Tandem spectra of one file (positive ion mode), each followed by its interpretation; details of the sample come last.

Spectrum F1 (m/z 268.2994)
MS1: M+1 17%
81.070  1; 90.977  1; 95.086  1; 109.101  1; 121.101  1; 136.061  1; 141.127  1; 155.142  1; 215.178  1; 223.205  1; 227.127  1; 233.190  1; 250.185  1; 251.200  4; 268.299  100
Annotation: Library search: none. Formula: undetermined. RT = 899 s Collision energy 25.

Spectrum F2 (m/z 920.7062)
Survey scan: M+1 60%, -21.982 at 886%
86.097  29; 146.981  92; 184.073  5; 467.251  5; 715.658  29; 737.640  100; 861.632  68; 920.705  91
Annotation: Ion formula probably C52H100NNaO8P+. RT = 885 s Collision energy 25.

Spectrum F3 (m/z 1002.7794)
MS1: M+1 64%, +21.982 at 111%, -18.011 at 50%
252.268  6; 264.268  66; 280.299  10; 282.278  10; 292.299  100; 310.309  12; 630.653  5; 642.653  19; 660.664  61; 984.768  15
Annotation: A weak lead: Hex2Cer 44:1;O2, C56H107NO13, [M+H]+. RT = 884 s Collision energy 25.
Annotated peaks: m/z 252.268 C17H34N+ | m/z 264.268 C18H34N+ | m/z 280.299 C19H38N+ | m/z 282.278 C18H36NO+ | m/z 292.299 C20H38N+ | m/z 630.653 C43H84NO+ | m/z 642.653 C44H84NO+ | m/z 660.664 C44H86NO2+

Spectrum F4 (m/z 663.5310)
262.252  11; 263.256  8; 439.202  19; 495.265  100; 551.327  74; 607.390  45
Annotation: The ion is C39H76KO5+. Another ion of the same compound would help confirm this. Some main peaks are unassigned, so the spectrum may be mixed. The spectrum may be mixed. RT = 885 s Collision energy 25.

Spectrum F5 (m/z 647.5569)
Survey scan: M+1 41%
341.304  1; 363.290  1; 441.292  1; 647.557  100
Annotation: The ion is C39H76NaO5+. Another ion of the same compound would help confirm this. RT = 891 s Collision energy 25.

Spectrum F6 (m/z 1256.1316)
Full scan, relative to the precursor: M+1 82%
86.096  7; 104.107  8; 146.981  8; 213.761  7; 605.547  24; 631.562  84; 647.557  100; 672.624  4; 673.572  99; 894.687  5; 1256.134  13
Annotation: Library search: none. Formula: undetermined. Small ions: 104.107 C5H14NO+, 86.096 C5H12N+. RT = 889 s Collision energy 25.

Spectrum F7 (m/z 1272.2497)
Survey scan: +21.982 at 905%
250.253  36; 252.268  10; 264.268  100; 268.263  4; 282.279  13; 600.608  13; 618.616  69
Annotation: Ion formula probably C82H163N2O6+. RT = 879 s Collision energy 25.
Annotated peaks: m/z 250.253 C17H32N+ | m/z 264.268 C18H34N+ | m/z 268.263 C17H34NO+ | m/z 282.279 C18H36NO+

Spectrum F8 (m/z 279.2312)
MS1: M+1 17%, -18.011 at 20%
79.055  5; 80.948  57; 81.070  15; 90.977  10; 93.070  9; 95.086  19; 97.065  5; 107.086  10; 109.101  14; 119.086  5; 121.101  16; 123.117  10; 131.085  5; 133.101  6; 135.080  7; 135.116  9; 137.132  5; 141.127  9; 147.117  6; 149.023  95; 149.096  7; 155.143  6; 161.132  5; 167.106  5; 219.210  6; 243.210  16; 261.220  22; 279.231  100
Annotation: The ion is C18H31O2+. RT = 897 s Collision energy 25.

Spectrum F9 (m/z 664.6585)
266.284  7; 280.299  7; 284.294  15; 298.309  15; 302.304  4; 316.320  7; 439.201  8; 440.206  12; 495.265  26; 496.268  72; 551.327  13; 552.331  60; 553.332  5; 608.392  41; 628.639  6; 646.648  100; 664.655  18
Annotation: Ion C43H86NO3+, likely [M+H]+ of C43H85NO3; structure open. Some main peaks are unassigned, so the spectrum may be mixed. The spectrum may be mixed. RT = 895 s Collision energy 25.

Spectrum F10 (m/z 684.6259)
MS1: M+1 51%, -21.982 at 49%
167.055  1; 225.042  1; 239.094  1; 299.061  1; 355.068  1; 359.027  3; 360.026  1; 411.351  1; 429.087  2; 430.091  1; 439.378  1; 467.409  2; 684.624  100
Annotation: Likely siloxane background ion. RT = 883 s Collision energy 25.

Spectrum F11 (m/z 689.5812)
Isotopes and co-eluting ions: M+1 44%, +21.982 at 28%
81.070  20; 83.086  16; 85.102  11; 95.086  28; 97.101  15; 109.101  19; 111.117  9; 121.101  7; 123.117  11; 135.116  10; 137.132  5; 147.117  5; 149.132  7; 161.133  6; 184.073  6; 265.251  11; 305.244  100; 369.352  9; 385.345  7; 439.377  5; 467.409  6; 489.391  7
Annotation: Ion formula probably C45H78NaO3+. RT = 899 s Collision energy 25.
Candidates for C45H78O3 [M+Na]+, with the chance of each: CCCCCCCCC=CCCCCCCCC(=O)OC1CC(O)CC2=CCC3C4CCC(C(C)CCCC(C)C)C4(C)CCC3C21C: 0.08 | CCCCCCCCC=CCCCCCCCC(=O)OOC1CCC2(C)C(=CCC3C2CCC2(C)C(C(C)CCCC(C)C)CCC32)C1 (in silico): 0.08 | none of these: 0.84
Annotated peaks: m/z 81.070 C6H9+ | m/z 83.086 C6H11+ | m/z 85.102 C6H13+ | m/z 95.086 C7H11+ | m/z 97.101 C7H13+ | m/z 109.101 C8H13+ | m/z 111.117 C8H15+ | m/z 121.101 C9H13+ | m/z 123.117 C9H15+ | m/z 135.116 C10H15+ | m/z 137.132 C10H17+ | m/z 147.117 C11H15+ | m/z 149.132 C11H17+ | m/z 161.133 C12H17+ | m/z 265.251 C16H34NaO+ | m/z 369.352 C27H45+ | m/z 385.345 C25H46NaO+

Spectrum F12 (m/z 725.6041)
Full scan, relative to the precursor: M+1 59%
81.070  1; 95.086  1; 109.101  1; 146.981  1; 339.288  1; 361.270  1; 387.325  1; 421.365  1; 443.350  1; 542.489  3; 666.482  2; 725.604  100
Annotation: Ion formula probably C45H82NaO5+. RT = 892 s Collision energy 25.
Annotated peaks: m/z 81.070 C6H9+ | m/z 95.086 C7H11+ | m/z 109.101 C8H13+ | m/z 387.325 C26H43O2+ | m/z 421.365 C25H50NaO3+ | m/z 443.350 C27H48NaO3+ | m/z 725.604 precursor

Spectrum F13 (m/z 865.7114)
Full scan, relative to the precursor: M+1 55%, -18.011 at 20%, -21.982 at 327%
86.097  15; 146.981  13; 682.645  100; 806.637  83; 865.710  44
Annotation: Ion formula probably C49H99N2NaO6P+. RT = 892 s Collision energy 25.

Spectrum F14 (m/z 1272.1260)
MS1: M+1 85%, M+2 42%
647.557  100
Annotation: Ion formula probably C78H152NaO10+. Some main peaks are unassigned, so the spectrum may be mixed. RT = 886 s Collision energy 25.

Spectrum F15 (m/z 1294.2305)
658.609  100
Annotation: The ion is C82H162N2NaO6+. Another ion of the same compound would help confirm this. Some main peaks are unassigned, so the spectrum may be mixed. RT = 882 s Collision energy 25.

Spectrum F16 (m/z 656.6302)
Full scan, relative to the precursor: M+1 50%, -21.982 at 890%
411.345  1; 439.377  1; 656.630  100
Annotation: The ion is C42H83NNaO2+. Another ion of the same compound would help confirm this. RT = 897 s Collision energy 25.

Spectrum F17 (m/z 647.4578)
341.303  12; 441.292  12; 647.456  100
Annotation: The ion is C42H64O3P+. A better scan would help confirm this. The spectrum may be mixed. RT = 891 s Collision energy 25.

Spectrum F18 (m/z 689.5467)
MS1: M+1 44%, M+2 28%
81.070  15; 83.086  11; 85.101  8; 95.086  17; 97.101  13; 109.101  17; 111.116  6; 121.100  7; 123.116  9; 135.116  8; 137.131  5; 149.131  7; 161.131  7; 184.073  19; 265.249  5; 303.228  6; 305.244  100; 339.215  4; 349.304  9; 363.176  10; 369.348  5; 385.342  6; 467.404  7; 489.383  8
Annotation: The ion is C41H78KO5+. Another ion of the same compound would help confirm this. RT = 895 s Collision energy 25.

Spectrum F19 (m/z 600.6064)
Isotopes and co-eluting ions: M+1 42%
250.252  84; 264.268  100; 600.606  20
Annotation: Probably Cer 41:1;O2, C41H81NO3, as [M+H-2H2O]+. RT = 881 s Collision energy 25.
Annotated peaks: m/z 250.252 C17H32N+ | m/z 264.268 C18H34N+ | m/z 600.606 precursor

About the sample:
Sample origin: Homo sapiens
MS platform: ABI Sciex 6600 TripleTOF
Study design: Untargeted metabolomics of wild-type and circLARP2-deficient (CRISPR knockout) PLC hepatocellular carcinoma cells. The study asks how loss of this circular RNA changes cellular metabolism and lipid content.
Genotype: circLARP2 knockout
Strain: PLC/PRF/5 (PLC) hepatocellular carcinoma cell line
Material: Cultured cells
Sample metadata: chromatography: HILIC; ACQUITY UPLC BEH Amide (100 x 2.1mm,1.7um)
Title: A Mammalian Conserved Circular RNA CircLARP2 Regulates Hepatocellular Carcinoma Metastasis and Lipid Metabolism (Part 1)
